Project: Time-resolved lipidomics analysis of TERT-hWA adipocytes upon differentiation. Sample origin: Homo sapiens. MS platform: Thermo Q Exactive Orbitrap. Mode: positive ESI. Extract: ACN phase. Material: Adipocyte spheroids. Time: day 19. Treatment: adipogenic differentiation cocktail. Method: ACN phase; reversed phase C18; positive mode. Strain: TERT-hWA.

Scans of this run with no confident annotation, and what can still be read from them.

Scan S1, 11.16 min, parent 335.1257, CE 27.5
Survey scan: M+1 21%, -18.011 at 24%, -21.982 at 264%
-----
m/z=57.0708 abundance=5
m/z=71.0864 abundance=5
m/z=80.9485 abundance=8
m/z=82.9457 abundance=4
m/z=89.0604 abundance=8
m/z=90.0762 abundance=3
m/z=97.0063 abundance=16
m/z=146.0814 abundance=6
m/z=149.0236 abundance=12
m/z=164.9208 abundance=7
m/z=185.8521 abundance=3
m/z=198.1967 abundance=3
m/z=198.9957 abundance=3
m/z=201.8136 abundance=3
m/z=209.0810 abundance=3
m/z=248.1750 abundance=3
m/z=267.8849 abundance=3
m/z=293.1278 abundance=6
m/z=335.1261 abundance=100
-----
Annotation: Ion formula C19H20NaO4+; adduct and structure open. Another ion of the same compound would help confirm this.

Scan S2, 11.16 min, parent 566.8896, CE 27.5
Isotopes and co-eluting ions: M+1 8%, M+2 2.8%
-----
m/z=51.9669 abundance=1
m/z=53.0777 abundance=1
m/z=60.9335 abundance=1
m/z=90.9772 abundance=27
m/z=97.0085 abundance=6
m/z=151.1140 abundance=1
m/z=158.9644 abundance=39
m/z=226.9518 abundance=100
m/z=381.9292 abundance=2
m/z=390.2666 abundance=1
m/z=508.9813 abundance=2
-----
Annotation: Likely inorganic or metal-containing ion. Confidence 0.80.

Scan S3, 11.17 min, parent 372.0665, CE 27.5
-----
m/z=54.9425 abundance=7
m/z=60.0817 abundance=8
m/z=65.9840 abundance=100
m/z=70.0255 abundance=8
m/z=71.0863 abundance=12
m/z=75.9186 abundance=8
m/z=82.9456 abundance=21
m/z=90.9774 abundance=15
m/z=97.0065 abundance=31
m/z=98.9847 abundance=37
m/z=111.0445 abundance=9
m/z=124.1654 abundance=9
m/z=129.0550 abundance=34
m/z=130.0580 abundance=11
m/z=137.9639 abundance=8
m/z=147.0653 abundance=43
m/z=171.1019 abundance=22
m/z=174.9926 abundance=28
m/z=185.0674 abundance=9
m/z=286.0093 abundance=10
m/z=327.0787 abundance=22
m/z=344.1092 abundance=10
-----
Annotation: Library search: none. Formula: undetermined. Fragments with one fitting formula: 171.1019 C9H15O3+, 147.0653 C6H11O4+, 129.0550 C6H9O3+, 111.0445 C6H7O2+. The spectrum may be mixed.
